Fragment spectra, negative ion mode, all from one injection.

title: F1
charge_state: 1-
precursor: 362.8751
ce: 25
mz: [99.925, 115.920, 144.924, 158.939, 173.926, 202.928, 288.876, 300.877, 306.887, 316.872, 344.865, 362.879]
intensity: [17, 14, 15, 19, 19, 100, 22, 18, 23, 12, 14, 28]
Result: Likely inorganic or metal-containing ion. Elutes at 10.7 min.

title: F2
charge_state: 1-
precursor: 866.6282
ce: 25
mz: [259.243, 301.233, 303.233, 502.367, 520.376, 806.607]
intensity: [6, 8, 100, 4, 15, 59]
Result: A weak lead: PC O-40:5, C48H88NO7P, [M+HCOO]-. Elutes at 11.4 min.
Peak assignments: 806.607 = C47H85NO7P- (loss of C2H4O2) | 520.376 = C27H55NO6P- | 303.233 = C20H31O2- | 259.243 = C19H31-

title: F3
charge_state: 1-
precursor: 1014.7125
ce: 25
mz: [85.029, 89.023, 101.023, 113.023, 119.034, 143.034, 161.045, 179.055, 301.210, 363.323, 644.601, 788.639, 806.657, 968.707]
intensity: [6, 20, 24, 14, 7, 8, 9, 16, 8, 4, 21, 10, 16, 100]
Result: Ion formula probably C55H100NO15-. Elutes at 10.9 min.

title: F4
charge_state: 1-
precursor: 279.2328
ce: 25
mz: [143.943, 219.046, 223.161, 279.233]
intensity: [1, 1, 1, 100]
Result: Ion formula probably C18H31O2-. May be an in-source fragment. Elutes at 11.0 min.

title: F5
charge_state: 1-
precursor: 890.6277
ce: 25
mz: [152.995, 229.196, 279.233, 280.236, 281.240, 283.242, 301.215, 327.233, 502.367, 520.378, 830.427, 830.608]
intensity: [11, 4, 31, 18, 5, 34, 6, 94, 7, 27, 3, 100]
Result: A weak lead: PC O-42:7, C50H88NO7P, [M+HCOO]-. Elutes at 11.1 min.
Peak assignments: 830.608 = C49H85NO7P- (loss of C2H4O2) | 502.367 = C27H53NO5P- | 327.233 = C22H31O2- | 283.242 = C21H31- | 279.233 = C18H31O2- | 229.196 = C17H25- | 152.995 = C3H6O5P-

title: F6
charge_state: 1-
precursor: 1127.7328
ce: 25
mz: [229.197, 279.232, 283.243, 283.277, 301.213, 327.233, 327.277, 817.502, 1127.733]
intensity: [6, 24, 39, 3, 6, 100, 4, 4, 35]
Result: Tentatively CCC=CCC=CCC=CCC=CCC=CCC=CCCC(=O)OCC(COP(=O)(O)OCC(CO)OC(=O)CCCCCCCC=CCC=CCCCCC)OC(=O)CCC=CCC=CCC=CCC=CCC=CCC=CCC or a related isomer (C68H105O11P, [M-H]-). Likely class: Glycerophospholipids. Elutes at 11.3 min.
Candidates for C68H105O11P [M-H]-, with the chance of each: CCC=CCC=CCC=CCC=CCC=CCC=CCCC(=O)OCC(COP(=O)(O)OCC(CO)OC(=O)CCCCCCCC=CCC=CCCCCC)OC(=O)CCC=CCC=CCC=CCC=CCC=CCC=CCC, p=28% | CCC=CCC=CCC=CCC=CCC=CCC=CCCC(=O)OCC(COP(=O)(O)OCC(CO)OC(=O)CCCCCCC=CCC=CCC=CCC=CCC)OC(=O)CCCCCCC=CCC=CCC=CCC=CCC, p=8% | CCC=CCC=CCC=CCC=CCC=CCC=CCCC(=O)OC(CO)COP(=O)(O)OCC(COC(=O)CCCCCCCC=CCC=CCCCCC)OC(=O)CCC=CCC=CCC=CCC=CCC=CCC=CCC, p=6% | CCC=CCC=CCC=CCC=CCC=CCC=CCCC(=O)OC(COC(=O)CCCCCCC=CCC=CCC=CCC=CCC)COP(=O)(O)OCC(CO)OC(=O)CCCCCCC=CCC=CCC=CCC=CCC, p=3% | none of these, p=55%
Peak assignments: 1127.733 = precursor | 327.233 = C22H31O2- | 283.243 = C21H31- | 279.232 = C18H31O2- | 229.197 = C17H25-

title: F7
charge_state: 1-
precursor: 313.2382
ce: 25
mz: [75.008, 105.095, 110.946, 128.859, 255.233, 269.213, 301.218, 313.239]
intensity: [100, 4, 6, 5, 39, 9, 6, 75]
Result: Ion C18H33O4-, likely [M-H]- of C18H34O4; structure open. Elutes at 11.2 min.

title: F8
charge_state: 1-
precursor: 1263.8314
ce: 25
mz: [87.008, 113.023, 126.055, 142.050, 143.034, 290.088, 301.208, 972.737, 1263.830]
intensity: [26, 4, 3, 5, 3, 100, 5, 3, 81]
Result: Ion C65H119N2O21-, likely [M-H]- of C65H120N2O21; structure open. Likely class: Sphingolipids. Elutes at 11.4 min.
Candidates for C65H120N2O21 [M-H]-, with the chance of each: GM3 d18:1/24:0, CCCCCCCCCCCCCC=CC(O)C(COC1OC(CO)C(OC2OC(CO)C(O)C(OC3(C(=O)O)CC(O)C(NC(C)=O)C(C(O)C(O)CO)O3)C2O)C(O)C1O)NC(=O)CCCCCCCCCCCCCCCCCCCCCCC, p=28% | GM3 d20:1/22:0, CCCCCCCCCCCCCCCC=CC(O)C(COC1OC(CO)C(OC2OC(CO)C(O)C(OC3(C(=O)O)CC(O)C(NC(C)=O)C(C(O)C(O)CO)O3)C2O)C(O)C1O)NC(=O)CCCCCCCCCCCCCCCCCCCCC, p=10% | none of these, p=62%
Peak assignments: 1263.830 = precursor | 290.088 = C11H16NO8- | 142.050 = C6H8NO3-

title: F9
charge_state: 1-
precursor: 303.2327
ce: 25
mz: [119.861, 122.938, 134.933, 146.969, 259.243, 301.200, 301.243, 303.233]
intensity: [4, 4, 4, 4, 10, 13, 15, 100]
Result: Ion formula probably C20H31O2-. This scan alone may not settle the call. Elutes at 11.0 min.

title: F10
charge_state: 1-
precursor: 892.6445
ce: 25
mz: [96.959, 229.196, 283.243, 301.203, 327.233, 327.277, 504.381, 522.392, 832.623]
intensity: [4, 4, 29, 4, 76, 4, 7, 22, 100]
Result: Likely the lipid PC O-42:6 (C50H90NO7P, [M+HCOO]-). Elutes at 11.3 min.
Peak assignments: 832.623 = C49H87NO7P- (loss of C2H4O2) | 522.392 = C27H57NO6P- | 504.381 = C27H55NO5P- | 327.233 = C22H31O2- | 283.243 = C21H31- | 229.196 = C17H25-

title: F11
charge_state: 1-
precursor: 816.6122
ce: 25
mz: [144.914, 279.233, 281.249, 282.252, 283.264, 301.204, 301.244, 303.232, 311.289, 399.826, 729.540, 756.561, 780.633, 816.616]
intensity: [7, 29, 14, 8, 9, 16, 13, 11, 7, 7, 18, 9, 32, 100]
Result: The ion is C45H87NO9P-. This scan alone may not settle the call. Elutes at 11.2 min.

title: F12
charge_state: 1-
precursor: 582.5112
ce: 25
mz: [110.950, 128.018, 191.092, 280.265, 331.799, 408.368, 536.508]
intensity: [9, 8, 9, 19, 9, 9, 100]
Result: Ion formula probably C35H68NO5-. Elutes at 11.0 min.

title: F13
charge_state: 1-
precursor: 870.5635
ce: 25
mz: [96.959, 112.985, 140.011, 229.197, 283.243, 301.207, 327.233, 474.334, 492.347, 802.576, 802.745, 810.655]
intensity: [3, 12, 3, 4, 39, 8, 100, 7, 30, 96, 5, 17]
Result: Likely the lipid PE O-42:7 (C47H82NO7P, [M-H+HCOONa]-). This ion alone may not settle the call. Elutes at 11.4 min.
Peak assignments: 802.576 = C47H81NO7P- (loss of CHNaO2) | 492.347 = C32H46NO3- | 327.233 = C22H31O2- | 283.243 = C21H31- | 112.985 = C2H2NaO4-

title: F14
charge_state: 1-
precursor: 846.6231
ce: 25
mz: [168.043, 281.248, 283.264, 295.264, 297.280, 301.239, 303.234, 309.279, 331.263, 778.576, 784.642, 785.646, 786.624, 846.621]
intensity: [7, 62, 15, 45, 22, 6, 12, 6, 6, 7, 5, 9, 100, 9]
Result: The ion is C46H89NO10P-. Elutes at 11.4 min.
Peak assignments: 846.621 = precursor | 778.576 = C45H81NO7P- (loss of CH8O3) | 331.263 = C22H35O2- | 309.279 = C20H37O2- | 303.234 = C20H31O2- | 301.239 = C17H33O4- | 297.280 = C19H37O2- | 295.264 = C19H35O2- | 283.264 = C18H35O2- | 281.248 = C18H33O2- | 168.043 = C4H11NO4P-

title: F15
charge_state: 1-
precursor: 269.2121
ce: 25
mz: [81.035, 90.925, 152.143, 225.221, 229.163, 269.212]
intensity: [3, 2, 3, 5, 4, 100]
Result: Ion formula probably C16H29O3-. Elutes at 11.4 min.

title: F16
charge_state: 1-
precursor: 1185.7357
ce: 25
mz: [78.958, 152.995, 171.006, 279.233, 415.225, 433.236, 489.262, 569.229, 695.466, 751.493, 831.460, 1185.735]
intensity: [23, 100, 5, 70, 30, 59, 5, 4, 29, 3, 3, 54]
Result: Ion C63H111O16P2-, likely [M-H]- of C63H112O16P2; structure open. Likely class: Glycerophospholipids. Elutes at 10.9 min.
Candidates for C63H112O16P2 [M-H]-, with the chance of each: CCCCCC=CCC=CCCCCCCCC(=O)OCC(O)COP(=O)(O)OCC(O)COP(=O)(O)OCC(COC(=O)CCCCCCCC=CCC=CCCCCC)OC(=O)CCCCCCCC=CCC=CCCCCC, p=43% | 1,2,2'-trilinoleoyl-,1'-monolysocardiolipin, CCCCCC=CCC=CCCCCCCCC(=O)OCC(COP(=O)(O)OCC(O)COP(=O)(O)OCC(CO)OC(=O)CCCCCCCC=CCC=CCCCCC)OC(=O)CCCCCCCC=CCC=CCCCCC, p=15% | none of these, p=42%
Peak assignments: 1185.735 = precursor | 695.466 = C39H68O8P- | 489.262 = C24H42O8P- | 433.236 = C21H38O7P- | 415.225 = C21H36O6P- | 279.233 = C18H31O2- | 171.006 = C3H8O6P- | 152.995 = C3H6O5P-

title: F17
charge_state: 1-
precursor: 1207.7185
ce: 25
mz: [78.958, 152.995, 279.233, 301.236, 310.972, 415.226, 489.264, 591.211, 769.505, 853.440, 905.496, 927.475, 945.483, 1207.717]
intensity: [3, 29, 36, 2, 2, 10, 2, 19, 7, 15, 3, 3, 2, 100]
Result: Ion formula probably C63H110NaO16P2-. This ion alone may not settle the call. Elutes at 11.1 min.
Peak assignments: 1207.717 = precursor | 927.475 = C45H78NaO14P2- | 905.496 = C45H79O14P2- | 769.505 = C44H76NaO5P2- | 489.264 = C31H37O5- | 279.233 = C18H31O2-

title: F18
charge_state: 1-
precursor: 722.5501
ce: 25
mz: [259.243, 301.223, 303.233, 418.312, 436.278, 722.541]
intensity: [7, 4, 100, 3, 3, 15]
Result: Ion formula probably C42H77NO6P-. This ion alone may not settle the call. Elutes at 11.0 min.
Peak assignments: 722.541 = precursor | 303.233 = C20H31O2- | 259.243 = C19H31-

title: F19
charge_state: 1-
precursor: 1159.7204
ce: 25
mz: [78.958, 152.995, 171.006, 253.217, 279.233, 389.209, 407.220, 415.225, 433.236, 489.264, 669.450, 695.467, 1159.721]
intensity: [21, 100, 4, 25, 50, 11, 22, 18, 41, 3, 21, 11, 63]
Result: Ion C61H109O16P2-, likely [M-H]- of C61H110O16P2; structure open. Likely class: Glycerophospholipids. Elutes at 10.8 min.
Candidates for C61H110O16P2 [M-H]-, with the chance of each: CCCCCC=CCC=CCCCCCCCC(=O)OCC(COP(=O)(O)OCC(O)COP(=O)(O)OCC(O)COC(=O)CCCCCCCC=CCCCCCC)OC(=O)CCCCCCCC=CCC=CCCCCC, p=9% | CCCCCC=CCC=CCCCCCCCC(=O)OCC(O)COP(=O)(O)OCC(O)COP(=O)(O)OCC(COC(=O)CCCCCCCC=CCCCCCC)OC(=O)CCCCCCCC=CCC=CCCCCC, p=6% | CCCCCC=CCC=CCCCCCCCC(=O)OCC(O)COP(=O)(O)OCC(O)COP(=O)(O)OCC(COC(=O)CCCCCCCC=CCC=CCCCCC)OC(=O)CCCCCCCC=CCCCCCC, p=4% | none of these, p=81%
Peak assignments: 1159.721 = precursor | 695.467 = C39H68O8P- | 669.450 = C37H66O8P- | 433.236 = C21H38O7P- | 415.225 = C21H36O6P- | 407.220 = C19H36O7P- | 389.209 = C19H34O6P- | 279.233 = C18H31O2- | 253.217 = C16H29O2- | 152.995 = C3H6O5P-

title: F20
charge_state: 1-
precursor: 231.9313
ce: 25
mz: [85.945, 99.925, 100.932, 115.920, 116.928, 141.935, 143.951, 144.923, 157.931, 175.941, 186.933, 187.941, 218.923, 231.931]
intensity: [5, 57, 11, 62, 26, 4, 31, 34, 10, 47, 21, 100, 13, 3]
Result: Likely inorganic or metal-containing ion. Elutes at 10.7 min.

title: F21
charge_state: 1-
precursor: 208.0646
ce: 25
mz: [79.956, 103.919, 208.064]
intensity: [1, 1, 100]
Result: Likely 3[N-Morpholino]propane sulfonic acid, O=S(=O)(O)CCCN1CCOCC1 (C7H15NO4S, [M-H]-). This scan alone may not settle the call. Elutes at 11.1 min.
Candidates for C7H15NO4S [M-H]-, with the chance of each: 3[N-Morpholino]propane sulfonic acid, O=S(=O)(O)CCCN1CCOCC1, p=86% | none of these, p=14%

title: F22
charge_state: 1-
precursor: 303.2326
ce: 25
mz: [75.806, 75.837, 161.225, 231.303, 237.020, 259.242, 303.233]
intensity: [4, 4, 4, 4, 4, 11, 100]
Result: Ion formula probably C20H31O2-. This scan alone may not settle the call. Elutes at 11.3 min.

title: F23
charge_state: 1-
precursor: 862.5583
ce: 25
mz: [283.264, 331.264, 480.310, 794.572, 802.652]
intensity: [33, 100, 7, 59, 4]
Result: A weak lead: PE 40:4, C45H82NO8P, [M-H+HCOONa]-. This ion alone may not settle the call. Elutes at 10.9 min.
Peak assignments: 794.572 = C45H81NO8P- (loss of CHNaO2) | 331.264 = C22H35O2- | 283.264 = C18H35O2-

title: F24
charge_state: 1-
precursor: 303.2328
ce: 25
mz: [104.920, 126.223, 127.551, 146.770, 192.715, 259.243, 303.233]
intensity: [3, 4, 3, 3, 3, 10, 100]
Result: Ion formula probably C20H31O2-. This scan alone may not settle the call. Elutes at 11.1 min.

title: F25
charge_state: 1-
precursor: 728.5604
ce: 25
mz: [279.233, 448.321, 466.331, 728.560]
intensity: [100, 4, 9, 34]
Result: A weak lead: PE O-36:2, C41H80NO7P, [M-H]-. Elutes at 11.2 min.
Peak assignments: 728.560 = precursor | 466.331 = C23H49NO6P- | 279.233 = C18H31O2-

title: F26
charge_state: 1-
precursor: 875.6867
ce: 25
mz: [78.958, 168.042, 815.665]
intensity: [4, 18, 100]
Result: Likely the lipid SM 42:1;O3 (C47H95N2O7P, [M+HCOO]-). Elutes at 11.4 min.
Peak assignments: 815.665 = C46H92N2O7P- (loss of C2H4O2) | 168.042 = C4H11NO4P-

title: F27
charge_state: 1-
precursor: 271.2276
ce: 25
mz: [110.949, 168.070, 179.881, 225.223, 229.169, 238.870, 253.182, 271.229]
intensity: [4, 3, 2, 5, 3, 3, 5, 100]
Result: The ion is C16H31O3-. This scan alone may not settle the call. Elutes at 11.2 min.

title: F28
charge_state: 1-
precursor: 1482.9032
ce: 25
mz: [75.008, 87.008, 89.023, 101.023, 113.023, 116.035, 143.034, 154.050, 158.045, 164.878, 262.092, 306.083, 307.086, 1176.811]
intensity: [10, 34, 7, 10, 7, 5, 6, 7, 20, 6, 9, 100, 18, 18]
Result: Tentatively CCCCCCCCCCCCCC=CC(O)C(COC1OC(CO)C(OC2OC(CO)C(OC3OC(CO)C(O)C(O)C3NC(C)=O)C(OC3(C(=O)O)CC(O)C(NC(=O)CO)C(C(O)C(O)CO)O3)C2O)C(O)C1O)NC(=O)CCCCCCCCCCCCCCCCCCCCCCC or a related isomer (C73H133N3O27, [M-H]-). Elutes at 11.3 min.
Candidates for C73H133N3O27 [M-H]-, with the chance of each: CCCCCCCCCCCCCC=CC(O)C(COC1OC(CO)C(OC2OC(CO)C(OC3OC(CO)C(O)C(O)C3NC(C)=O)C(OC3(C(=O)O)CC(O)C(NC(=O)CO)C(C(O)C(O)CO)O3)C2O)C(O)C1O)NC(=O)CCCCCCCCCCCCCCCCCCCCCCC, p=17% | none of these, p=83%
Peak assignments: 306.083 = C11H16NO9- | 262.092 = C10H16NO7- | 158.045 = C6H8NO4- | 154.050 = C7H8NO3- | 143.034 = C6H7O4- | 116.035 = C4H6NO3- | 101.023 = C4H5O3-

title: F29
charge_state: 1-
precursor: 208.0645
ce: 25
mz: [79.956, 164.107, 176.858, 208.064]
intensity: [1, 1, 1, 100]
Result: Ion formula probably C7H14NO4S-. This scan alone may not settle the call. Elutes at 11.2 min.

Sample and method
Organism or sample type: Mus musculus
Mass spectrometer: Thermo Q Exactive Plus Orbitrap
Genotype: wild type
Treatment: 24 h fasting, no NAC
Method: negative mode, reversed phase C18
Material: liver
Sample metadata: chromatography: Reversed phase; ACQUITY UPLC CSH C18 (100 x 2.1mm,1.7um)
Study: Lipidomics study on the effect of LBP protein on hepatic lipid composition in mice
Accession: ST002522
